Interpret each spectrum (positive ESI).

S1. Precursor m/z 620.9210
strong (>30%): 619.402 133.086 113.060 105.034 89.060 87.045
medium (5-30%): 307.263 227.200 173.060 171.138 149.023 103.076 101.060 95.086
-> Fragments with one fitting formula: 89.060 C4H9O2+, 87.045 C4H7O2+. Often a marker: 89.060 (polyethylene glycol unit); isomers are possible. tR 1550 s.

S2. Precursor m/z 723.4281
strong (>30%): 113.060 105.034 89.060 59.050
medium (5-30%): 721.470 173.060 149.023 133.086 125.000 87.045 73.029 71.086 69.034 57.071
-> Ion formula probably C34H68KO13+. Another ion of the same compound would help confirm this. (p = 0.68). tR 1549 s.
Fragment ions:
125.000 C4H6KO2+
113.060 C6H9O2+
105.034 C7H5O+
89.060 C4H9O2+
87.045 C4H7O2+
73.029 C3H5O2+
71.086 C5H11+
69.034 C4H5O+
59.050 C3H7O+
57.071 C4H9+

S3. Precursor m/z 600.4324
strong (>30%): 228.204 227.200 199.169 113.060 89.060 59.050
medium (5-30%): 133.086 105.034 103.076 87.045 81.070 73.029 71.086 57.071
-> Ion formula probably C29H62NO11+. The call may need more than this one scan. (p = 0.54). tR 1556 s.
Possible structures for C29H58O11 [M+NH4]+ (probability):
CCCCCCCCCCOCCOCCOCCOCCOCCOCCOCCOCCOCCC(=O)O: 0.15
CCCCCCCCCCOCCOCCOCCOCCOCCOCCOCCOCCOCC(=O)OC: 0.03
none of these: 0.82
Fragment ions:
227.200 C14H27O2+
199.169 C12H23O2+
113.060 C6H9O2+
105.034 C7H5O+
103.076 C5H11O2+
89.060 C4H9O2+
87.045 C4H7O2+
81.070 C6H9+
73.029 C3H5O2+
71.086 C5H11+
59.050 C3H7O+
57.071 C4H9+

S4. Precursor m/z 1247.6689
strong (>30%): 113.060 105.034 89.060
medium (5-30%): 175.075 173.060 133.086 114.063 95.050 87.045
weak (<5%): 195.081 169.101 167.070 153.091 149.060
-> Fragments with one fitting formula: 89.060 C4H9O2+, 87.045 C4H7O2+. Often a marker: 89.060 (polyethylene glycol unit); isomers are possible. tR 1542 s.

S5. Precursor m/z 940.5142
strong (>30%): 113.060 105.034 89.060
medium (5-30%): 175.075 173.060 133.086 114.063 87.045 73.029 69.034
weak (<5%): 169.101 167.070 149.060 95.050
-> Ion formula probably C48H78NO17+. (p = 0.52). tR 1547 s.
Fragment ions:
175.075 C11H11O2+
169.101 C13H13+
167.070 C9H11O3+
149.060 C9H9O2+
113.060 C6H9O2+
105.034 C7H5O+
89.060 C4H9O2+
87.045 C4H7O2+
73.029 C3H5O2+
69.034 C4H5O+

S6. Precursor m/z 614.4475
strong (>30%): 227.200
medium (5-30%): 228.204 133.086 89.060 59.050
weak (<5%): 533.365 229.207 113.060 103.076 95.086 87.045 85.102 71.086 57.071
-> Tentatively CCCCCCCCCCCC(=O)OCCOCCOCCOCCOCCOCCOCCOCCOCCO or a related isomer (C30H60O11, [M+NH4]+). Likely class: Fatty Acyls. (p = 0.52). tR 1541 s.
Possible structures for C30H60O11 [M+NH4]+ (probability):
CCCCCCCCCCCC(=O)OCCOCCOCCOCCOCCOCCOCCOCCOCCO: 0.37
none of these: 0.63
Fragment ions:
227.200 C14H27O2+
113.060 C6H9O2+
89.060 C4H9O2+
87.045 C4H7O2+
59.050 C3H7O+

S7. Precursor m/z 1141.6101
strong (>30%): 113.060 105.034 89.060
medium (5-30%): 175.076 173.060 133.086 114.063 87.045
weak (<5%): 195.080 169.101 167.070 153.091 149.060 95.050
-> Fragments with one fitting formula: 89.060 C4H9O2+, 87.045 C4H7O2+. Often a marker: 89.060 (polyethylene glycol unit); isomers are possible. tR 1544 s.

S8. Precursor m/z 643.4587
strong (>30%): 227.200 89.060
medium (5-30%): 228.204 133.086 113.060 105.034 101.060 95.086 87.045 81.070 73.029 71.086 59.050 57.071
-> Fragments with one fitting formula: 89.060 C4H9O2+, 87.045 C4H7O2+, 81.070 C6H9+, 73.029 C3H5O2+, 71.086 C5H11+, 59.050 C3H7O+, 57.071 C4H9+. Often a marker: 89.060 (polyethylene glycol unit); isomers are possible. tR 1555 s.

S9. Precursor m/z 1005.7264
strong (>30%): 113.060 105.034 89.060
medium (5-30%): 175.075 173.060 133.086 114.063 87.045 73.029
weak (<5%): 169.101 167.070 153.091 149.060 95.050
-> Fragments with one fitting formula: 89.060 C4H9O2+, 87.045 C4H7O2+, 73.029 C3H5O2+. Often a marker: 89.060 (polyethylene glycol unit); isomers are possible. tR 1544 s.

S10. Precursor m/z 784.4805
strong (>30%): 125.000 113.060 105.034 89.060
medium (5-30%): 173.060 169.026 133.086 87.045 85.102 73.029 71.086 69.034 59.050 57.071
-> Ion formula probably C36H75KNO14+. Another ion of the same compound would help confirm this. (p = 0.82). tR 1535 s.
Fragment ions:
169.026 C6H10KO3+
125.000 C4H6KO2+
113.060 C6H9O2+
105.034 C7H5O+
89.060 C4H9O2+
87.045 C4H7O2+
85.102 C6H13+
73.029 C3H5O2+
71.086 C5H11+
69.034 C4H5O+
59.050 C3H7O+
57.071 C4H9+

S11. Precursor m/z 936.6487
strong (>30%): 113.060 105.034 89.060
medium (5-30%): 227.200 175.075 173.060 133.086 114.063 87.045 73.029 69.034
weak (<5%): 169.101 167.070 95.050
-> Fragments with one fitting formula: 89.060 C4H9O2+, 87.045 C4H7O2+, 73.029 C3H5O2+. Often a marker: 89.060 (polyethylene glycol unit); isomers are possible. tR 1538 s.

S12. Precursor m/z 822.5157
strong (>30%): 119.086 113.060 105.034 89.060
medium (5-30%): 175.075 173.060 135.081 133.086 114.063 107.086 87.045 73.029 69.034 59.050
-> Fragments with one fitting formula: 89.060 C4H9O2+, 87.045 C4H7O2+, 73.029 C3H5O2+, 59.050 C3H7O+. Often a marker: 89.060 (polyethylene glycol unit); isomers are possible. tR 1546 s.

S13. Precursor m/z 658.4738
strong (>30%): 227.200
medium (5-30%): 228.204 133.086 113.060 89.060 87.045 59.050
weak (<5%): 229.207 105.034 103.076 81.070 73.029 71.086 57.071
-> Tentatively CCCCCCCCCCCC(=O)OCCOCCOCCOCCOCCOCCOCCOCCOCCOCCO or a related isomer (C32H64O12, [M+NH4]+). Likely class: Fatty Acyls. (p = 0.52). tR 1543 s.
Possible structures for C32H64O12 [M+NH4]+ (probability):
CCCCCCCCCCCC(=O)OCCOCCOCCOCCOCCOCCOCCOCCOCCOCCO: 0.40
none of these: 0.60
Fragment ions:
227.200 C14H27O2+
113.060 C6H9O2+
105.034 C7H5O+
89.060 C4H9O2+
87.045 C4H7O2+
59.050 C3H7O+

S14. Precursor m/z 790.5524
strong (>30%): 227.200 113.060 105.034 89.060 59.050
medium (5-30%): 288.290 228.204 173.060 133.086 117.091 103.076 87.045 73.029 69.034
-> Ion formula probably C38H80NO15+. (p = 0.68). tR 1543 s.
Possible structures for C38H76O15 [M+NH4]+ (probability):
CCCCCCCCCCCC(=O)OCCOCCOCCOCCOCCOCCOCCOCCOCCOCCOCCOCCOCCO: 0.49
none of these: 0.51
Fragment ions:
288.290 C17H38NO2+
227.200 C14H27O2+
117.091 C6H13O2+
113.060 C6H9O2+
105.034 C7H5O+
103.076 C5H11O2+
89.060 C4H9O2+
87.045 C4H7O2+
73.029 C3H5O2+
69.034 C4H5O+
59.050 C3H7O+

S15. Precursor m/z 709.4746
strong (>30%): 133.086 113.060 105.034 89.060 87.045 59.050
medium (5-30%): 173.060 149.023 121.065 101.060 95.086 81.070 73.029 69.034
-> Fragments with one fitting formula: 89.060 C4H9O2+, 87.045 C4H7O2+, 81.070 C6H9+, 73.029 C3H5O2+, 59.050 C3H7O+. Often a marker: 89.060 (polyethylene glycol unit); isomers are possible. Tentative formulas, best first: C36H69O13+ (score 0.11, explains 97%). tR 1539 s.

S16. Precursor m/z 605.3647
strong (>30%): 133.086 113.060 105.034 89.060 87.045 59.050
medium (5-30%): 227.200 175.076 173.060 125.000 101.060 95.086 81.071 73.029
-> Tentatively CCCCCCCCCCCC(=O)OCCOCCOCCOCCOCCOCCOCCOCCOC or a related isomer (C29H58O10, [M+K]+). Another ion of the same compound would help confirm this. (p = 0.60). tR 1549 s.
Fragment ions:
227.200 C14H27O2+
175.076 C11H11O2+
125.000 C4H6KO2+
113.060 C6H9O2+
105.034 C7H5O+
101.060 C5H9O2+
95.086 C7H11+
89.060 C4H9O2+
87.045 C4H7O2+
81.071 C6H9+
73.029 C3H5O2+
59.050 C3H7O+

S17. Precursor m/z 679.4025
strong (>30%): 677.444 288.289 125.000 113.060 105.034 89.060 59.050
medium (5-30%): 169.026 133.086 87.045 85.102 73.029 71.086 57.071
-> Tentatively CCCCCCCCCCCC(=O)OCCOCCOCCOCCOCCOCCOCCOCCOCCOCCO or a related isomer (C32H64O12, [M+K]+). Likely class: Fatty Acyls. Another ion of the same compound would help confirm this. (p = 0.64). tR 1544 s.
Fragment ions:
169.026 C6H10KO3+
125.000 C4H6KO2+
113.060 C6H9O2+
105.034 C7H5O+
89.060 C4H9O2+
87.045 C4H7O2+
85.102 C6H13+
73.029 C3H5O2+
71.086 C5H11+
59.050 C3H7O+
57.071 C4H9+

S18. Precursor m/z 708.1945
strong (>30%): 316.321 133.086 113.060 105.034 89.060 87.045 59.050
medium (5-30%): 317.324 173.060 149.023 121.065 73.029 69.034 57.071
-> Fragments with one fitting formula: 89.060 C4H9O2+, 87.045 C4H7O2+, 73.029 C3H5O2+, 59.050 C3H7O+, 57.071 C4H9+. Often a marker: 89.060 (polyethylene glycol unit); isomers are possible. tR 1536 s.

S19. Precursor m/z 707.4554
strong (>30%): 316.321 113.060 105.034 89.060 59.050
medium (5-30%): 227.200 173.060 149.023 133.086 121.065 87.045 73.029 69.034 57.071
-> Ion formula probably C34H68NaO13+. Another ion of the same compound would help confirm this. (p = 0.73). tR 1545 s.
Fragment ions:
227.200 C14H27O2+
121.065 C8H9O+
113.060 C6H9O2+
105.034 C7H5O+
89.060 C4H9O2+
87.045 C4H7O2+
73.029 C3H5O2+
69.034 C4H5O+
59.050 C3H7O+
57.071 C4H9+

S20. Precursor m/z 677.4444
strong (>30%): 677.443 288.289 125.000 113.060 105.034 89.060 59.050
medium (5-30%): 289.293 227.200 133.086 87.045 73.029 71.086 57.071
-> The ion is C33H66NaO12+. Likely class: Fatty Acyls. Another ion of the same compound would help confirm this. (p = 0.97). tR 1541 s.
Fragment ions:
677.443 C33H66NaO12+ precursor
227.200 C14H27O2+
113.060 C6H9O2+
105.034 C7H5O+
89.060 C4H9O2+
87.045 C4H7O2+
73.029 C3H5O2+
71.086 C5H11+
59.050 C3H7O+
57.071 C4H9+

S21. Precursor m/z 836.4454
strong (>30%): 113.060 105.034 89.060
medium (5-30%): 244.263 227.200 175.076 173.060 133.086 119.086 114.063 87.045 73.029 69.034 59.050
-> Ion formula probably C43H66NO15+. (p = 0.56). tR 1536 s.
Fragment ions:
244.263 C15H34NO+
227.200 C14H27O2+
175.076 C11H11O2+
119.086 C9H11+
113.060 C6H9O2+
105.034 C7H5O+
89.060 C4H9O2+
87.045 C4H7O2+
73.029 C3H5O2+
69.034 C4H5O+
59.050 C3H7O+

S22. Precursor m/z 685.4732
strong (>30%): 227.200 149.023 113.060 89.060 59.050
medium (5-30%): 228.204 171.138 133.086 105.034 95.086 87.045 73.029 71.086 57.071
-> Ion formula probably C34H69O13+. (p = 0.78). tR 1540 s.
Fragment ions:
227.200 C14H27O2+
171.138 C10H19O2+
113.060 C6H9O2+
105.034 C7H5O+
95.086 C7H11+
89.060 C4H9O2+
87.045 C4H7O2+
73.029 C3H5O2+
71.086 C5H11+
59.050 C3H7O+
57.071 C4H9+

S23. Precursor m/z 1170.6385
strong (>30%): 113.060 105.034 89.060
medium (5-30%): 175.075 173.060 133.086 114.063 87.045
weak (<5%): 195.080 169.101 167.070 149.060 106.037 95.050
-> Fragments with one fitting formula: 89.060 C4H9O2+, 87.045 C4H7O2+. Often a marker: 89.060 (polyethylene glycol unit); isomers are possible. tR 1541 s.

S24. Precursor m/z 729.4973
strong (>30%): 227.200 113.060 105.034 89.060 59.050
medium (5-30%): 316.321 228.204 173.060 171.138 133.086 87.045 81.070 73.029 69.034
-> Tentatively CCCCCCCCCCCC(=O)OCCOCCOCCOCCOCCOCCOCCOCCOCCOCCOCCOCCO or a related isomer (C36H72O14, [M+H]+). (p = 0.51). tR 1535 s.
Possible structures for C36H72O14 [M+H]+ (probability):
CCCCCCCCCCCC(=O)OCCOCCOCCOCCOCCOCCOCCOCCOCCOCCOCCOCCO: 0.37
none of these: 0.63
Fragment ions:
227.200 C14H27O2+
171.138 C10H19O2+
113.060 C6H9O2+
105.034 C7H5O+
89.060 C4H9O2+
87.045 C4H7O2+
81.070 C6H9+
73.029 C3H5O2+
69.034 C4H5O+
59.050 C3H7O+

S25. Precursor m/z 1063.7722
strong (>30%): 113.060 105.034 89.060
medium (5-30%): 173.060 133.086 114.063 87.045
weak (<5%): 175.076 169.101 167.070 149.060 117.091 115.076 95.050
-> Fragments with one fitting formula: 89.060 C4H9O2+, 87.045 C4H7O2+. Often a marker: 89.060 (polyethylene glycol unit); isomers are possible. tR 1551 s.

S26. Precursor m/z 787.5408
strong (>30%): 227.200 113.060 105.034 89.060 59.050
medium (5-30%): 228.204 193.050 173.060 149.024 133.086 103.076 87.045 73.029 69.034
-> Ion formula probably C39H79O15+. A better scan would help confirm this. (p = 0.57). tR 1553 s.
Possible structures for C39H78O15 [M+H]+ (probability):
CCCCCCCCCCCC(=O)OCCOCCOCCOCCOCCOCCOCCOCCOCCOCCOCCOCCOCCOC: 0.27
none of these: 0.73
Fragment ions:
227.200 C14H27O2+
193.050 C10H9O4+
113.060 C6H9O2+
105.034 C7H5O+
103.076 C5H11O2+
89.060 C4H9O2+
87.045 C4H7O2+
73.029 C3H5O2+
69.034 C4H5O+
59.050 C3H7O+

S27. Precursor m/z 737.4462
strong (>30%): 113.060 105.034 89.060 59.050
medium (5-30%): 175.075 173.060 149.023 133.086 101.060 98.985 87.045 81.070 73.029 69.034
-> Tentatively CCCCCCCCCCCC(=O)OCCOCCOCCOCCOCCOCCOCCOCCOCCOCCOCCOC or a related isomer (C35H70O13, [M+K]+). Another ion of the same compound would help confirm this. (p = 0.53). tR 1540 s.
Fragment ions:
175.075 C11H11O2+
113.060 C6H9O2+
105.034 C7H5O+
101.060 C5H9O2+
98.985 C2H4KO2+
89.060 C4H9O2+
87.045 C4H7O2+
81.070 C6H9+
73.029 C3H5O2+
69.034 C4H5O+
59.050 C3H7O+

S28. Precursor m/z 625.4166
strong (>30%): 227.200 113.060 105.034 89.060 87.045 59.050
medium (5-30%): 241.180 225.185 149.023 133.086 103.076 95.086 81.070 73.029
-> Fragments with one fitting formula: 89.060 C4H9O2+, 87.045 C4H7O2+, 81.070 C6H9+, 73.029 C3H5O2+, 59.050 C3H7O+. Often a marker: 89.060 (polyethylene glycol unit); isomers are possible. Tentative formulas, best first: C31H61O12+ (score 0.15, explains 100%). tR 1555 s.

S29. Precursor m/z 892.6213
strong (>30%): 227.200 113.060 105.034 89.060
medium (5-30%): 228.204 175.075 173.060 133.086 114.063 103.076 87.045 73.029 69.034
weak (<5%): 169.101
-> Tentatively CCCCCCCCCCCC(=O)OCCOCCOCCOCCOCCOCCOCCOCCOCCOCCOCCOCCOCCOCCOCCOC or a related isomer (C43H86O17, [M+NH4]+). (p = 0.58). tR 1551 s.
Possible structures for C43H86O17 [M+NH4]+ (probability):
CCCCCCCCCCCC(=O)OCCOCCOCCOCCOCCOCCOCCOCCOCCOCCOCCOCCOCCOCCOCCOC: 0.58
none of these: 0.42
Fragment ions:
227.200 C14H27O2+
175.075 C11H11O2+
169.101 C13H13+
113.060 C6H9O2+
105.034 C7H5O+
103.076 C5H11O2+
89.060 C4H9O2+
87.045 C4H7O2+
73.029 C3H5O2+
69.034 C4H5O+

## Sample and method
Organism or sample type: Theonella swinhoei
Acquired on: Q Exactive
Strain: yellow chemotype
Study: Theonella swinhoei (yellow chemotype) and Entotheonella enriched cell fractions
